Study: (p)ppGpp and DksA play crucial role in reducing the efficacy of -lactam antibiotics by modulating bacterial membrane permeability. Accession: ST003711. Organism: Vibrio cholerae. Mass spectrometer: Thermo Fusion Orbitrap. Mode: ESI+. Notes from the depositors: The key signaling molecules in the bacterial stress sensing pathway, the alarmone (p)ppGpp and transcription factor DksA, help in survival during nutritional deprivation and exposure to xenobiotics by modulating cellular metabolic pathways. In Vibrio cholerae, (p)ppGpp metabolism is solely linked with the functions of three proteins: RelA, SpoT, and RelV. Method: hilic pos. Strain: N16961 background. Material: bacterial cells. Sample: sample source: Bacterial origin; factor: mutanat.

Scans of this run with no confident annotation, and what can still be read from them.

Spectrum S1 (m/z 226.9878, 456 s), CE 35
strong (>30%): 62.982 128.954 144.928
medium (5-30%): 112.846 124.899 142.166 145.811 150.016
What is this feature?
Likely salt cluster ion: C4H7O5Na4+. This scan alone may not settle the call. The spectrum may be mixed.

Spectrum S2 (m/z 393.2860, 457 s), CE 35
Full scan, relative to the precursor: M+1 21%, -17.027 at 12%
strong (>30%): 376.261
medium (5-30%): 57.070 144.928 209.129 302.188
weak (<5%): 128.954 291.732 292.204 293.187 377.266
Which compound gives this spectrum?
Tentatively CC(C)(C)C(=O)Nc1cc(NC(=O)C(C)(C)C)cc(NC(=O)C(C)(C)C)c1 or a related isomer (C21H33N3O3, [M+NH4]+). Class: Benzene and substituted derivatives.
Ranked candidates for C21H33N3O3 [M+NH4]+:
CC(C)(C)C(=O)Nc1cc(NC(=O)C(C)(C)C)cc(NC(=O)C(C)(C)C)c1, p=35%
not listed, p=65%
Fragment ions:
376.261 = C21H34N3O3+
209.129 = C11H17N2O2+
57.070 = C4H9+

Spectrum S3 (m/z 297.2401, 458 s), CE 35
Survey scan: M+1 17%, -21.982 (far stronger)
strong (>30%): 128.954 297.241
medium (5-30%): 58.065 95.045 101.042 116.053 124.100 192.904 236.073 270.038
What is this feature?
The ion is C16H34NaO3+. Another ion of the same compound would help confirm this.

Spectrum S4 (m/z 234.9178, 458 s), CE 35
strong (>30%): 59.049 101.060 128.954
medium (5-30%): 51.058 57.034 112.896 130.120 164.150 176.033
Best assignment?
Reads as inorganic or metal-containing ion. The spectrum may be mixed.

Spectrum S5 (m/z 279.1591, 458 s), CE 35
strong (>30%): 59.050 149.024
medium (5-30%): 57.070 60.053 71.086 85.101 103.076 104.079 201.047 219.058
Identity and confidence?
Likely formula C16H22O4 ([M+H]+, ion C16H23O4+). The spectrum may be mixed.
Ranked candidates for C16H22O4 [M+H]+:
Octyl hydrogen phthalate, CCCCCCCCOC(=O)c1ccccc1C(=O)O, p=19%
Diisobutyl phthalate, CC(C)COC(=O)c1ccccc1C(=O)OCC(C)C, p=8%
Dibutyl phthalate, CCCCOC(=O)c1ccccc1C(=O)OCCCC, p=5%
not listed, p=68%
Fragment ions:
149.024 = C8H5O3+
103.076 = C5H11O2+
85.101 = C6H13+
71.086 = C5H11+
59.050 = C3H7O+
57.070 = C4H9+

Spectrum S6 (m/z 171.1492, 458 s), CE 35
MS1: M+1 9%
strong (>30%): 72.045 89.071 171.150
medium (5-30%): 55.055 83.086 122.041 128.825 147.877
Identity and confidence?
Likely formula C9H18N2O ([M+H]+, ion C9H19N2O+).
Ranked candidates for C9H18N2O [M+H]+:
3-Cyclohexyl-1,1-dimethylurea, CN(C)C(=O)NC1CCCCC1, p=14%
not listed, p=86%
Fragment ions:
171.150 = precursor
89.071 = C3H9N2O+
83.086 = C6H11+
72.045 = C3H6NO+
55.055 = C4H7+

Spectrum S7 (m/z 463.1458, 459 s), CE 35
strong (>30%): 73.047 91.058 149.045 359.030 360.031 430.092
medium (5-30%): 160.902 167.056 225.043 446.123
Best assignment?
Reads as siloxane background ion.

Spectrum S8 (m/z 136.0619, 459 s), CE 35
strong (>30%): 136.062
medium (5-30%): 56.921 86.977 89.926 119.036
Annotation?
The ion is C5H6N5+.

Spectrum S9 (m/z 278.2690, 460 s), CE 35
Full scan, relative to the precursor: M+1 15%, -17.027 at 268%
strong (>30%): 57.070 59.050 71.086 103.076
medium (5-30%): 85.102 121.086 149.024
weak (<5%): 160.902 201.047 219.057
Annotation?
Tentatively 1-[2-(2-methoxyethoxy)ethoxy]decane, CCCCCCCCCCOCCOCCOC or a related isomer (C15H32O3, [M+NH4]+). Class: Organooxygen compounds.
Ranked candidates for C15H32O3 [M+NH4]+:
1-[2-(2-methoxyethoxy)ethoxy]decane, CCCCCCCCCCOCCOCCOC, p=52%
2-(1-decoxypropan-2-yloxy)ethanol, CCCCCCCCCCOCC(C)OCCO, p=4%
not listed, p=44%
Fragment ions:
121.086 = C5H13O3+
103.076 = C5H11O2+
85.102 = C6H13+
71.086 = C5H11+
59.050 = C3H7O+
57.070 = C4H9+

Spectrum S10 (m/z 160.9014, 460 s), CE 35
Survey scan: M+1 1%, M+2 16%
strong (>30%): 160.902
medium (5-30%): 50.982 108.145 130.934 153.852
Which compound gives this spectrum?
Reads as inorganic or metal-containing ion.

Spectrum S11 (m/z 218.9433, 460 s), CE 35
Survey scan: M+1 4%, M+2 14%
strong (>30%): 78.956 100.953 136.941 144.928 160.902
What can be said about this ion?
Reads as inorganic or metal-containing ion.

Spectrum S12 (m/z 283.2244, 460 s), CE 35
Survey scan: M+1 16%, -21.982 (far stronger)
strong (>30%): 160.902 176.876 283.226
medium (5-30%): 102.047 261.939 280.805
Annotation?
The ion is C15H32NaO3+. Another ion of the same compound would help confirm this.

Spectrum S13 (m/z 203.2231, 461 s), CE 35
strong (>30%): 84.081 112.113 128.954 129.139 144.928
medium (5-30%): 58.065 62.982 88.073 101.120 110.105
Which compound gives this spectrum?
Tentatively Spermine, NCCCNCCCCNCCCN (C10H26N4, [M+H]+). Much of the strong signal is not assigned to this ion. The spectrum may be mixed.

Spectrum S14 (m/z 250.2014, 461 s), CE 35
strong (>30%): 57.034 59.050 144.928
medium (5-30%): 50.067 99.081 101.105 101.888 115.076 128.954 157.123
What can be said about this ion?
Likely formula C12H24O4 ([M+NH4]+, ion C12H28NO4+). The spectrum may be mixed.
Ranked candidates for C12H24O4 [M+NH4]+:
C=CCOCC(C)OCC(C)OCC(C)O, p=24%
2-[2-(2-prop-2-enoxypropoxy)propoxy]propan-1-ol, C=CCOC(C)COC(C)COC(C)CO, p=10%
not listed, p=66%
Fragment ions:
157.123 = C9H17O2+
115.076 = C6H11O2+
99.081 = C6H11O+
59.050 = C3H7O+
57.034 = C3H5O+

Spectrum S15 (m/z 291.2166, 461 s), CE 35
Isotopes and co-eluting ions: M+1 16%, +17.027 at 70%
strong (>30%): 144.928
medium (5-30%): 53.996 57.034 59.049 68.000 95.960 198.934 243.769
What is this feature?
Best ion formula, uncertain: C15H31O5+. This scan alone may not settle the call. Much of the strong signal is not assigned to this ion.
